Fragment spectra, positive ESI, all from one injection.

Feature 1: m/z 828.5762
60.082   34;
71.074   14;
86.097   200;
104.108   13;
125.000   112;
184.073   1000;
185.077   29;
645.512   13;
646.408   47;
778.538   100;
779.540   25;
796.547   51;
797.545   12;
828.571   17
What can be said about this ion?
Ion formula probably C45H83NO10P+. RT 4.0 min.
Assigned peaks: 86.097 C5H12N+ | 125.000 C2H6O4P+ | 646.408 C33H61NO9P+ | 778.538 C44H77NO8P+ (loss of CH6O2) | 796.547 C44H79NO9P+ (loss of CH4O) | 828.571 precursor

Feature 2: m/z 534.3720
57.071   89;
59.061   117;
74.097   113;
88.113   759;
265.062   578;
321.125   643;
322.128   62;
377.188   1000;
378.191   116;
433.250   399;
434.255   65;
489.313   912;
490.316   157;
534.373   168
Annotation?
Fragments with one fitting formula: 88.113 C5H14N+, 74.097 C4H12N+, 59.061 C2H7N2+, 57.071 C4H9+. RT 4.0 min.

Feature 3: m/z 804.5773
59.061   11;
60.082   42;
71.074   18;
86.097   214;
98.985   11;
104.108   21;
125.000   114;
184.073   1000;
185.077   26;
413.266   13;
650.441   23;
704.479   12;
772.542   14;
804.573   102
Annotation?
Ion formula probably C43H83NO10P+. RT 4.1 min.
Assigned peaks: 60.082 C3H10N+ | 86.097 C5H12N+ | 125.000 C2H6O4P+ | 804.573 precursor

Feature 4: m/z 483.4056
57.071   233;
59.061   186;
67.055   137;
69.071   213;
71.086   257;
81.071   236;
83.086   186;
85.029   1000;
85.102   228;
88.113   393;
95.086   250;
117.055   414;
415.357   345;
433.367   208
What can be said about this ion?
Fragments with one fitting formula: 117.055 C5H9O3+, 95.086 C7H11+, 88.113 C5H14N+, 85.102 C6H13+, 85.029 C4H5O2+, 83.086 C6H11+, 81.071 C6H9+, 71.086 C5H11+, 69.071 C5H9+, 67.055 C5H7+, 59.061 C2H7N2+, 57.071 C4H9+. RT 4.1 min.

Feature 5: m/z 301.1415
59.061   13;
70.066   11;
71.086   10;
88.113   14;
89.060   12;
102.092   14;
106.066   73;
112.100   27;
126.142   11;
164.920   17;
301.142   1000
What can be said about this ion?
Fragments with one fitting formula: 106.066 C7H8N+, 89.060 C4H9O2+, 88.113 C5H14N+, 71.086 C5H11+, 70.066 C4H8N+, 59.061 C2H7N2+. Often a marker: 89.060 (polyethylene glycol unit), 70.066 (proline immonium); isomers are possible. RT 4.1 min.

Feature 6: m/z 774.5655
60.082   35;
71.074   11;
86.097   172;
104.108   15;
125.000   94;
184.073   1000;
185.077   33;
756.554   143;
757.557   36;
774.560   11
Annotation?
Likely formula C42H80NO9P ([M+H]+, ion C42H81NO9P+). Class: Glycerophospholipids. RT 4.1 min.
Assigned peaks: 86.097 C5H12N+ | 125.000 C2H6O4P+ | 756.554 C42H79NO8P+ (loss of H2O) | 774.560 precursor

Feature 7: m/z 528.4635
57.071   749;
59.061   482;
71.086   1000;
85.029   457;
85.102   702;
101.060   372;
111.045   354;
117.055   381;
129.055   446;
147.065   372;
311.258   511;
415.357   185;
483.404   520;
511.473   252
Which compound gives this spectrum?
Candidate ion formulas, none certain: C31H62NO5+ (score 0.68, explains 90%). Under C31H62NO5+: main product ions: 483.404 C29H55O5+, 415.357 C28H47O2+, 311.258 C19H35O3+, 147.065 C6H11O4+, 129.055 C6H9O3+, 117.055 C5H9O3+, 111.045 C6H7O2+, 101.060 C5H9O2+, 85.102 C6H13+, 85.029 C4H5O2+, 71.086 C5H11+, 57.071 C4H9+. RT 4.1 min.

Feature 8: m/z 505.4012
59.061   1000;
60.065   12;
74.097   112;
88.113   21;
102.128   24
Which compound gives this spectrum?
Candidate ion formulas, none certain: C30H53N2O4+ (score 0.20, explains 94%). Fragments with one fitting formula: 74.097 C4H12N+, 59.061 C2H7N2+. RT 4.1 min.

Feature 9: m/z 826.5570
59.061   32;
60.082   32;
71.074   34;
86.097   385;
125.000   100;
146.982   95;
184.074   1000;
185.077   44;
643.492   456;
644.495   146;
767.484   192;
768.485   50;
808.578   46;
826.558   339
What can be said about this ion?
Neutral losses: C3H9N to 767.484. Fragments with one fitting formula: 86.097 C5H12N+. RT 4.2 min.

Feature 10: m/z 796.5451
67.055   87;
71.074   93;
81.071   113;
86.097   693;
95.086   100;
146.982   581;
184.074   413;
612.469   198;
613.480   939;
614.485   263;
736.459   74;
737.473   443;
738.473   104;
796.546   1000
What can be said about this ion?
Likely the lipid PC 34:2;O (C42H80NO9P, [M+Na]+). RT 4.2 min.
Assigned peaks: 67.055 C5H7+ | 81.071 C6H9+ | 86.097 C5H12N+ | 95.086 C7H11+ | 146.982 C2H5NaO4P+ | 737.473 C39H71NaO9P+ (loss of C3H9N) | 738.473 C38H70NNaO9P+ (loss of C4H10) | 796.546 precursor

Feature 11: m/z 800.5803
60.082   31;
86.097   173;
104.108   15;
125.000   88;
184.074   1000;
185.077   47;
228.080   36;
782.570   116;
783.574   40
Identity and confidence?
Ion formula probably C44H83NO9P+. Class: Glycerophospholipids. RT 4.2 min.
Assigned peaks: 86.097 C5H12N+ | 125.000 C2H6O4P+ | 782.570 C44H81NO8P+ (loss of H2O)

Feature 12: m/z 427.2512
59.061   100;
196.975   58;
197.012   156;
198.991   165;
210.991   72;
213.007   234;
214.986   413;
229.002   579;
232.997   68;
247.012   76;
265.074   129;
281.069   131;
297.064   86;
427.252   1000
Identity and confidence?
Fragments with one fitting formula: 59.061 C2H7N2+. RT 4.2 min.

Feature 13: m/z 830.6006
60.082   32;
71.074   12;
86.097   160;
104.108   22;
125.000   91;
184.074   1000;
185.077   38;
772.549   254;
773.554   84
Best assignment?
Ion formula probably C49H85NO7P+. RT 4.2 min.
Assigned peaks: 86.097 C5H12N+ | 125.000 C2H6O4P+ | 772.549 C46H77O7P+•

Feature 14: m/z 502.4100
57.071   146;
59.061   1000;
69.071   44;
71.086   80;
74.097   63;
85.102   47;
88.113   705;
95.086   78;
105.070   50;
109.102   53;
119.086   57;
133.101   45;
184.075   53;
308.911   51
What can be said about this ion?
Fragments with one fitting formula: 119.086 C9H11+, 109.102 C8H13+, 95.086 C7H11+, 88.113 C5H14N+, 74.097 C4H12N+, 71.086 C5H11+, 59.061 C2H7N2+, 57.071 C4H9+. RT 4.2 min.

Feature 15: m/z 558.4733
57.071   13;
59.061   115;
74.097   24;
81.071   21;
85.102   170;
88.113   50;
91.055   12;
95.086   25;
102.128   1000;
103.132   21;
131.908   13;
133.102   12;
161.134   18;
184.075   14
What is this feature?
Candidate ion formulas, none certain: C32H64NO6+ (score 0.82, explains 78%). Fragments with one fitting formula: 102.128 C6H16N+, 88.113 C5H14N+, 85.102 C6H13+. RT 4.3 min.

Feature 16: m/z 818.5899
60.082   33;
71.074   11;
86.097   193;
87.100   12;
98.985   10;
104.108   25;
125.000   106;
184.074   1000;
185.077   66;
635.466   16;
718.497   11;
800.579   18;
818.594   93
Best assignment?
A weak lead: PC 36:2;O2, C44H84NO10P, [M+H]+. RT 4.3 min.
Assigned peaks: 86.097 C5H12N+ | 125.000 C2H6O4P+ | 818.594 precursor

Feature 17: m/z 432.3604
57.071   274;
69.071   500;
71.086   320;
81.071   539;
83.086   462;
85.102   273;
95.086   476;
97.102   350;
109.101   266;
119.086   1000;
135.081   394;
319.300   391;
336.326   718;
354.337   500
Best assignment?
Fragments with one fitting formula: 119.086 C9H11+, 109.101 C8H13+, 97.102 C7H13+, 95.086 C7H11+, 85.102 C6H13+, 83.086 C6H11+, 81.071 C6H9+, 71.086 C5H11+, 69.071 C5H9+, 57.071 C4H9+. RT 4.3 min.

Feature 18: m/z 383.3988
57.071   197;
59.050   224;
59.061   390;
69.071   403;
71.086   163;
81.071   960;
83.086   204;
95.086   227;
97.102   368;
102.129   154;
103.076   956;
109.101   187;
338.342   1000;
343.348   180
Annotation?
Neutral losses: C2H7N to 338.342. Fragments with one fitting formula: 109.101 C8H13+, 102.129 C6H16N+, 97.102 C7H13+, 95.086 C7H11+, 83.086 C6H11+, 81.071 C6H9+, 71.086 C5H11+, 69.071 C5H9+, 59.061 C2H7N2+, 59.050 C3H7O+, 57.071 C4H9+. RT 4.4 min.

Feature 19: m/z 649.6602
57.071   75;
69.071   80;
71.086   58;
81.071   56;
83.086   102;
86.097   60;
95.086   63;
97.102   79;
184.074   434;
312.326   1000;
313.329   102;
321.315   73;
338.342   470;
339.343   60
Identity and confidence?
Fragments with one fitting formula: 97.102 C7H13+, 95.086 C7H11+, 86.097 C5H12N+, 83.086 C6H11+, 81.071 C6H9+, 71.086 C5H11+, 69.071 C5H9+, 57.071 C4H9+. RT 4.4 min.

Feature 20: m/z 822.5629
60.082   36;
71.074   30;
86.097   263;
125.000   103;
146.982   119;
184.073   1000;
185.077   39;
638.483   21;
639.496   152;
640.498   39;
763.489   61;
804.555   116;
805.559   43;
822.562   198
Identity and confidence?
Ion formula probably C44H82NNaO9P+. Class: Glycerophospholipids. Another ion of the same compound would help confirm this. RT 4.4 min.
Assigned peaks: 86.097 C5H12N+ | 146.982 C2H5NaO4P+ | 763.489 C41H73NaO9P+ (loss of C3H9N) | 804.555 C44H80NNaO8P+ (loss of H2O) | 822.562 precursor

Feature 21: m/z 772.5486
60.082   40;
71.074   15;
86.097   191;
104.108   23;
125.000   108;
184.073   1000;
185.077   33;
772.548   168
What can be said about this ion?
Likely the lipid PC 34:3;O (C42H78NO9P, [M+H]+). RT 4.4 min.
Assigned peaks: 60.082 C3H10N+ | 86.097 C5H12N+ | 125.000 C2H6O4P+ | 772.548 precursor

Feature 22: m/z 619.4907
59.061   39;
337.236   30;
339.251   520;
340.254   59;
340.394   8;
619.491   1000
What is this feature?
Ion formula probably C36H68NaO6+. RT 4.5 min.
Assigned peaks: 337.236 C18H34NaO4+ | 339.251 C18H36NaO4+ | 619.491 precursor

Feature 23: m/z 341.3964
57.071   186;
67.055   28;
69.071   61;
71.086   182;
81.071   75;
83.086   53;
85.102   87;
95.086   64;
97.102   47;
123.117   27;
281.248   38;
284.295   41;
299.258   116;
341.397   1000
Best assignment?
Fragments with one fitting formula: 123.117 C9H15+, 97.102 C7H13+, 95.086 C7H11+, 85.102 C6H13+, 83.086 C6H11+, 81.071 C6H9+, 71.086 C5H11+, 69.071 C5H9+, 67.055 C5H7+, 57.071 C4H9+. RT 4.5 min.

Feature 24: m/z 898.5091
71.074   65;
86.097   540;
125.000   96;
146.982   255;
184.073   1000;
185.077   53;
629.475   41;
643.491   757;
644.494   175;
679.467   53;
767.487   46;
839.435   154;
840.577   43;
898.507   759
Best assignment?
Neutral losses: C3H9N to 839.435. Fragments with one fitting formula: 86.097 C5H12N+. RT 4.5 min.

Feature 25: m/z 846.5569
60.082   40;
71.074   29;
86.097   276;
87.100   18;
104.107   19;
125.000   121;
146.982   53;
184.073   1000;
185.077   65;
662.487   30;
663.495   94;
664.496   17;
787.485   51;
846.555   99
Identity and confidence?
A weak lead: PC 40:7;O2, C48H82NO10P, [M+H-H2O]+. RT 4.5 min.
Assigned peaks: 86.097 C5H12N+ | 125.000 C2H6O4P+

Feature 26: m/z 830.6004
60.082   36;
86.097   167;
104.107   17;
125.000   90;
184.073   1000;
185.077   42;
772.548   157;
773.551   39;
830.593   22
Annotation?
Ion formula probably C49H85NO7P+. RT 4.6 min.
Assigned peaks: 86.097 C5H12N+ | 125.000 C2H6O4P+ | 772.548 C46H77O7P+•

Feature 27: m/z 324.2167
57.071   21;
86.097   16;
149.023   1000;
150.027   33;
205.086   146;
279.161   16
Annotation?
Tentatively 2-O-(3-methylbutyl) 1-O-pentyl benzene-1,2-dicarboxylate, CCCCCOC(=O)c1ccccc1C(=O)OCCC(C)C or a related isomer (C18H26O4, [M+NH4]+). Class: Benzene and substituted derivatives. RT 4.6 min.
Assigned peaks: 149.023 C8H5O3+

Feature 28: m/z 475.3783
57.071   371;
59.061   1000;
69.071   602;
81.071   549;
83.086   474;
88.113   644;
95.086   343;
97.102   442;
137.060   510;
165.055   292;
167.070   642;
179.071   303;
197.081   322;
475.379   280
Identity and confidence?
Ion formula C30H51O4+; adduct and structure open. Another ion of the same compound would help confirm this. RT 4.6 min.
Assigned peaks: 57.071 C4H9+ | 69.071 C5H9+ | 81.071 C6H9+ | 83.086 C6H11+ | 95.086 C7H11+ | 97.102 C7H13+ | 137.060 C8H9O2+ | 165.055 C9H9O3+ | 167.070 C9H11O3+ | 179.071 C10H11O3+ | 197.081 C10H13O4+ | 475.379 precursor

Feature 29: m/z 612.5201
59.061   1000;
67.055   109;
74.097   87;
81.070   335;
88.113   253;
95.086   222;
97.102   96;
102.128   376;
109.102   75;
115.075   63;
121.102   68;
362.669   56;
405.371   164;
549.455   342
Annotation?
Ion formula probably C36H70NO6+. A better scan would help confirm this. RT 4.6 min.
Assigned peaks: 67.055 C5H7+ | 81.070 C6H9+ | 95.086 C7H11+ | 97.102 C7H13+ | 109.102 C8H13+ | 115.075 C6H11O2+ | 121.102 C9H13+ | 549.455 C34H61O5+ (loss of C2H9NO)

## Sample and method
Sample origin: Homo sapiens
Study design: Plasma lipidomics to find lipid biomarkers for non-invasive diagnosis of malignant brain gliomas versus healthy controls. Untargeted LC-MS discovery cohort was analysed, with pooled plasma QC samples run throughout.
Run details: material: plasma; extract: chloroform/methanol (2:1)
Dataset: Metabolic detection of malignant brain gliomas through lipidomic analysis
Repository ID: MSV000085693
